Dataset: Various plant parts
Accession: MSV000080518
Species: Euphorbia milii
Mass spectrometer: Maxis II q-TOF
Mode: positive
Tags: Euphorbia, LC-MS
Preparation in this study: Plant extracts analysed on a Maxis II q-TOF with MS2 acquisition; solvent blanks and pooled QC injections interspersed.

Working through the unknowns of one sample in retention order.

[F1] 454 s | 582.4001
93.0696 22 C7H9+
95.0859 38 C7H11+
107.0847 36 C8H11+
109.1002 46 C8H13+
119.0860 33 C9H11+
121.0994 44
123.0784 27 C8H11O+
125.0948 68 C8H13O+
133.1002 32
135.0796 26 C9H11O+
135.1173 49 C10H15+
137.0927 22
145.1012 45 C11H13+
147.1177 26 C11H15+
159.1157 43 C12H15+
173.1292 29
185.1314 25 C14H17+
187.1461 31 C14H19+
189.1620 92 C14H21+
191.1059 51 C12H15O2+
191.1798 86 C14H23+
201.1649 48 C15H21+
203.1763 100
215.1770 22 C16H23+
227.1747 20
229.1568 20 C16H21O+
255.2094 27 C19H27+
307.2248 23 C19H31O3+
329.2491 63 C22H33O2+
355.2538 34
363.2674 43
381.2760 63
437.3355 44
441.3026 49
497.3564 31
513.3466 23 C28H49O8+ (loss of C4H7N)
Interpretation: Ion formula probably C32H56NO8+. Confidence 0.59.

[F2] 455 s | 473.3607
107.0831 5
109.0993 5 C8H13+
121.1010 6
135.1190 5
145.0993 4 C11H13+
147.1145 5
159.1155 6 C12H15+
161.1312 7
165.1274 7 C11H17O+
175.1481 7 C13H19+
177.1285 5 C12H17O+
177.1632 5 C13H21+
181.1220 5 C11H17O2+
187.1472 5 C14H19+
189.1608 6
191.1467 5
201.1626 5 C15H21+
203.1762 6
217.1567 5 C15H21O+
233.1882 9 C16H25O+
249.1830 5 C16H25O2+
269.1890 5 C19H25O+
381.3091 8
397.3045 5 C27H41O2+ (loss of C3H8O2)
419.3307 6 C30H43O+ (loss of 3 H2O)
421.3063 4 C29H41O2+ (loss of CH8O2)
421.3419 7
437.3398 31 C30H45O2+ (loss of 2 H2O)
438.3354 6
439.3241 22 C29H43O3+ (loss of CH6O)
439.3525 20
440.3507 24
455.3498 53 C30H47O3+ (loss of H2O)
456.3499 15
457.3250 16 C29H45O4+ (loss of CH4)
473.3573 100 precursor
Interpretation: Ion formula probably C30H49O4+. This scan alone may not settle the call. Confidence 0.76.

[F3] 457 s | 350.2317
81.0695 6 C6H9+
109.0622 25
121.0639 5 C8H9O+
123.1159 12 C9H15+
127.0743 100 C7H11O2+
128.0773 5
151.0752 7 C9H11O2+ (loss of C11H21NO2)
161.1316 8
189.1259 48 C13H17O+ (loss of C7H15NO3)
190.1275 5
207.1362 34 C13H19O2+ (loss of C7H13NO2)
Interpretation: Ion formula probably C20H32NO4+. Confidence 0.82.

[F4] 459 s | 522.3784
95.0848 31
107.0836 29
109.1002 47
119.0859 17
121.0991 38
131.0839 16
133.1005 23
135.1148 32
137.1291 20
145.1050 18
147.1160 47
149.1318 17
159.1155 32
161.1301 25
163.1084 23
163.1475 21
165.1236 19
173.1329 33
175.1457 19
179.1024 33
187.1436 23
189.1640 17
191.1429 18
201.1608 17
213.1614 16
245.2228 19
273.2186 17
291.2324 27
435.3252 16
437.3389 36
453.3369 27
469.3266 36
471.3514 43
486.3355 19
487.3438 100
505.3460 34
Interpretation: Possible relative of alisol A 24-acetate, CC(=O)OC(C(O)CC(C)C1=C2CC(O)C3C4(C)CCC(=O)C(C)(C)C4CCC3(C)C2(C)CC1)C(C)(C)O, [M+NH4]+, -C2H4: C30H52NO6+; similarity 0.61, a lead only. Precursor loses H2O + NH3 to 487.3438.

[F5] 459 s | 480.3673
95.0852 18 C7H11+
107.0852 19 C8H11+
109.1011 16 C8H13+
119.0822 17
121.1021 18
133.0987 9
147.1167 10 C11H15+
159.1164 11 C12H15+
161.0973 13 C11H13O+
167.1091 11
173.1301 9 C13H17+
175.1127 21 C12H15O+
187.1459 11 C14H19+
189.1269 17 C13H17O+
189.1613 11 C14H21+
191.1809 10 C14H23+
253.2181 10 C16H29O2+
299.1991 10
301.2121 10
373.3146 12
381.3154 10 C27H41O+ (loss of CH9NO4)
399.3258 24 C27H43O2+ (loss of CH7NO3)
403.3195 18 C26H43O3+ (loss of C2H7NO2)
409.3093 28 C28H41O2+ (loss of H9NO3)
410.3134 9
411.3176 50
412.3211 9
421.3415 9
427.3167 35 C28H43O3+ (loss of 2 H2O + NH3)
428.3214 11
429.3369 29
444.3343 10
445.3303 100 C28H45O4+ (loss of H2O + NH3)
446.3335 14
463.3444 49 C28H47O5+ (loss of NH3)
480.3663 34 precursor
Interpretation: Ion formula probably C28H50NO5+. Confidence 0.57.

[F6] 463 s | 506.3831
95.0859 10 C7H11+
107.0820 9
109.1011 34 C8H13+
121.0994 13
123.1140 12
133.0996 10
135.1161 9 C10H15+
147.1143 11
161.1286 10
165.1282 16 C11H17O+
175.1054 8
175.1470 10 C13H19+
187.1483 10 C14H19+
189.1634 8 C14H21+
205.1577 31 C14H21O+
207.1736 12 C14H23O+
219.1695 8
231.1722 10 C16H23O+
249.1843 20 C16H25O2+
303.2306 7 C20H31O2+
355.2600 17
395.2899 14 C27H39O2+ (loss of C3H13NO3)
413.3008 10 C27H41O3+ (loss of C3H11NO2)
419.3245 9
437.3413 50
438.3369 9 C29H44NO2+ (loss of CH8O3)
453.3275 24
454.3292 18 C29H44NO3+ (loss of CH8O2)
455.3493 100
456.3551 14
470.3299 10
471.3412 55 C30H47O4+ (loss of H2O + NH3)
472.3558 13
488.3381 10
489.3529 35 C30H49O5+ (loss of NH3)
490.3551 7
Interpretation: Ion C30H52NO5+, likely [M+NH4]+ of C30H48O5; structure open. Confidence 0.94.

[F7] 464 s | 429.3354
81.0705 4 C6H9+
95.0850 46 C7H11+
109.1000 6 C8H13+
111.1148 6 C8H15+
113.0948 9 C7H13O+
147.0796 5 C10H11O+
147.1155 4 C11H15+
151.1449 17
161.0951 50 C11H13O+
161.1327 4
162.0997 5
165.1259 11 C11H17O+
169.1572 100 C11H21O+
170.1592 8
171.1165 10 C13H15+
173.0946 9 C12H13O+
197.1871 6
235.2033 4 C16H27O+ (loss of C12H18O2)
237.1631 7
243.1717 67 C17H23O+ (loss of C11H22O2)
244.1760 7
255.1723 12 C18H23O+ (loss of C10H22O2)
261.1829 10 C17H25O2+ (loss of C11H20O)
273.1826 5 C18H25O2+ (loss of C10H20O)
289.2123 5 C19H29O2+ (loss of C9H16O)
329.2463 12 C22H33O2+ (loss of C6H12O)
393.3138 15 C28H41O+ (loss of 2 H2O)
411.3242 36 C28H43O2+ (loss of H2O)
412.3269 7
413.3006 4 C27H41O3+ (loss of CH4)
429.3322 54 precursor
Interpretation: Ion formula probably C28H45O3+. Confidence 0.80.

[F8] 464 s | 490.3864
95.0835 4 C7H11+
107.0850 5 C8H11+
109.1000 11 C8H13+
121.1007 10
135.1154 5 C10H15+
149.1306 7
159.1147 4 C12H15+
161.1320 5
175.1447 5
177.1621 25 C13H21+
187.1455 4 C14H19+
189.1635 5 C14H21+
193.1591 7 C13H21O+
195.1724 15 C13H23O+
203.1749 4
205.1558 9 C14H21O+
207.1729 20 C14H23O+
223.1677 18 C14H23O2+
224.1694 5
233.1904 4 C16H25O+
251.2019 6 C16H27O2+
313.1798 7
375.2454 4
379.3051 4
397.3090 10 C27H41O2+ (loss of C3H11NO2)
413.2971 6
421.3478 17
437.3373 18 C30H45O2+ (loss of 2 H2O + NH3)
439.3556 37
440.3591 7
454.3448 4
455.3490 65 C30H47O3+ (loss of H2O + NH3)
456.3604 16
472.3482 7
473.3591 100 C30H49O4+ (loss of NH3)
474.3633 16
Interpretation: Ion formula probably C30H52NO4+. Confidence 0.85.

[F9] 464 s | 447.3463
95.0842 11 C7H11+
141.1264 7 C9H17O+
147.1153 15 C11H15+
161.0949 13 C11H13O+
165.1265 66 C11H17O+
166.1288 4
169.1572 25 C11H21O+
171.1156 46 C13H15+
197.1886 26 C13H25O+
225.1647 10 C17H21+
225.1832 10 C14H25O2+
235.2041 17 C16H27O+
237.1621 8 C18H21+
243.1732 19 C17H23O+
253.2144 38 C16H29O2+ (loss of C12H18O2)
255.1752 5
261.1817 5 C17H25O2+ (loss of C11H22O2)
263.1982 9 C17H27O2+ (loss of C11H20O2)
281.2097 5 C17H29O3+ (loss of C11H18O)
375.3018 6 C28H39+ (loss of H8O4)
393.3130 36 C28H41O+ (loss of 3 H2O)
394.3171 8
411.3230 61 C28H43O2+ (loss of 2 H2O)
412.3257 13
429.3350 100 C28H45O3+ (loss of H2O)
430.3367 20
447.3452 21 precursor
Interpretation: Ion formula probably C28H47O4+. Confidence 0.82.

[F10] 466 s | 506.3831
95.0882 7
107.0835 8 C8H11+
109.1003 17 C8H13+
119.0842 11 C9H11+
121.0970 8
123.1137 7
125.0936 10
135.1189 9
149.0961 8 C10H13O+
159.1145 12
161.1317 11
165.1283 13 C11H17O+
175.1094 8 C12H15O+
181.1215 10 C11H17O2+
187.1485 9 C14H19+
189.1626 10 C14H21+
201.1622 11 C15H21+
205.1572 9 C14H21O+
221.1500 9
249.1873 12 C16H25O2+
319.2241 17 C20H31O3+ (loss of C10H21NO2)
355.2622 23
399.2915 8
411.3048 9 C24H43O5+ (loss of C6H9N)
419.3263 10
437.3365 39
438.3437 11
453.3356 33 C30H45O3+ (loss of 2 H2O + NH3)
454.3369 15
455.3481 100
456.3560 15
471.3467 57 C30H47O4+ (loss of H2O + NH3)
472.3452 15 C29H46NO4+ (loss of CH6O)
488.3530 13
489.3524 45 C30H49O5+ (loss of NH3)
506.3804 43 precursor
Interpretation: Ion formula probably C30H52NO5+. Confidence 0.75.

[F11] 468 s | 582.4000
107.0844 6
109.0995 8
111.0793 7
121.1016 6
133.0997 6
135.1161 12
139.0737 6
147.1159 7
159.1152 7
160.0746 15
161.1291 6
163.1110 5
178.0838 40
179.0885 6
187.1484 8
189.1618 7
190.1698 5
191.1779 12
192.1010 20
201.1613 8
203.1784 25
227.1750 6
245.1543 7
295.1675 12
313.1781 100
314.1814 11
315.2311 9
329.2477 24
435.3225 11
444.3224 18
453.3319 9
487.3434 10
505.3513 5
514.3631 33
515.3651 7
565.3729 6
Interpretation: Ranked ion formulas (unconfirmed): C32H56NO8+ (score 0.41, explains 100%).

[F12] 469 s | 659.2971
134.0596 100 C8H8NO+
135.0650 8
176.0721 12 C10H10NO2+
185.0934 15 C8H13N2O3+
227.1058 5 C15H15O2+
241.1207 11
253.0958 14 C15H13N2O2+
265.1547 16 C14H21N2O3+
267.1351 26
269.1162 6 C17H17O3+
271.1074 39 C15H15N2O3+
283.1670 12
293.1516 48
294.1548 8
309.1454 6
311.1615 82
312.1675 14
329.1726 78
330.1766 8
335.1621 22
353.1718 8
371.1806 10
389.1938 45
390.1904 6 C21H28NO6+
Interpretation: Tentatively Milliamine H, CNc1ccccc1C(=O)Nc1ccccc1C(=O)OC1C(C)C2(O)C(C=C(C)C(O)C3(O)C(=O)C(C)=CC32)C2C(C)(C)C12OC(C)=O or a related isomer (C37H42N2O9, [M+H]+). Class: Prenol lipids. Confidence 0.50.

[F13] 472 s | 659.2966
134.0593 91 C8H8NO+
137.0945 5 C9H13O+
175.0733 5 C11H11O2+
176.0694 13 C10H10NO2+
185.0951 16 C13H13O+
227.1045 7
241.1207 7
245.1146 5
249.1241 4
253.0957 18 C15H13N2O2+
265.1570 14
267.1367 27 C18H19O2+
269.1147 6
271.1057 40 C15H15N2O3+
275.1416 7
283.1687 11 C19H23O2+
293.1523 60
294.1561 6
309.1461 6
311.1621 100
312.1641 13
329.1736 95
330.1758 12
335.1626 29
347.1818 5
353.1732 9
371.1822 13
389.1946 64
390.1984 10
Interpretation: Tentatively Milliamine H, CNc1ccccc1C(=O)Nc1ccccc1C(=O)OC1C(C)C2(O)C(C=C(C)C(O)C3(O)C(=O)C(C)=CC32)C2C(C)(C)C12OC(C)=O or a related isomer (C37H42N2O9, [M+H]+). Class: Prenol lipids. Confidence 0.50.

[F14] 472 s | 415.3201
95.0848 3 C7H11+
109.0999 3 C8H13+
119.0839 2 C9H11+
133.0926 3
147.1156 3 C11H15+
157.1022 2 C12H13+
159.1188 2
161.1278 3
165.0910 3 C10H13O2+
173.1297 3
175.1468 4 C13H19+
187.1460 2 C14H19+
193.1586 4 C13H21O+
201.1624 3 C15H21+
229.1946 3 C17H25+ (loss of C10H18O3)
247.2025 5 C17H27O+ (loss of C10H16O2)
271.1521 15
271.1924 3
272.1556 3
275.2322 3
371.2970 3 C25H39O2+ (loss of C2H4O)
379.2971 14 C27H39O+ (loss of 2 H2O)
380.2997 3
397.3090 53 C27H41O2+ (loss of H2O)
398.3104 14
415.3193 100 precursor
Interpretation: Ion C27H43O3+, likely [M+H]+ of C27H42O3; structure open. Confidence 0.81.

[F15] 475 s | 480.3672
95.0844 60 C7H11+
109.0992 21 C8H13+
121.1005 22
123.1175 18 C9H15+
133.0986 19
135.1161 19 C10H15+
145.0987 25
147.1158 34 C11H15+
149.1315 20
157.1014 29 C12H13+
159.1161 83 C12H15+
163.1122 20 C11H15O+
167.1042 19
175.1086 17
179.1082 17 C11H15O2+
183.1725 100 C12H23O+
189.1293 25
191.1783 16 C14H23+
205.1958 36 C15H25+
239.1955 34
263.1992 20 C17H27O2+
381.3089 23
393.3079 31
399.3229 20 C27H43O2+ (loss of CH7NO3)
409.3100 37 C28H41O2+ (loss of H9NO3)
411.3266 84
413.3018 30 C27H41O3+ (loss of CH9NO2)
427.3186 51 C28H43O3+ (loss of 2 H2O + NH3)
428.3174 19 C27H42NO3+ (loss of CH8O2)
444.3477 17 C28H46NO3+ (loss of 2 H2O)
445.3286 75 C28H45O4+ (loss of H2O + NH3)
446.3294 20
462.3291 18
462.3574 24 C28H48NO4+ (loss of H2O)
463.3421 97 C28H47O5+ (loss of NH3)
480.3669 64 precursor
Interpretation: Ion formula probably C28H50NO5+. Confidence 0.85.

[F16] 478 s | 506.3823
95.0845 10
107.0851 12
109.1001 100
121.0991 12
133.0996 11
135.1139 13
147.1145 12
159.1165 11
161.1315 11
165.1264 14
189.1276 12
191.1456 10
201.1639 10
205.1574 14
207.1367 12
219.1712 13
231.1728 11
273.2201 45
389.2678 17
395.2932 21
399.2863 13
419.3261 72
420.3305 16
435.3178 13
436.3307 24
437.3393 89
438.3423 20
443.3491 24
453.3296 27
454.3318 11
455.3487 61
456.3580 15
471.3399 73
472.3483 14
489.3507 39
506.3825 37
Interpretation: Ion C30H52NO5+, likely [M+NH4]+ of C30H48O5; structure open.
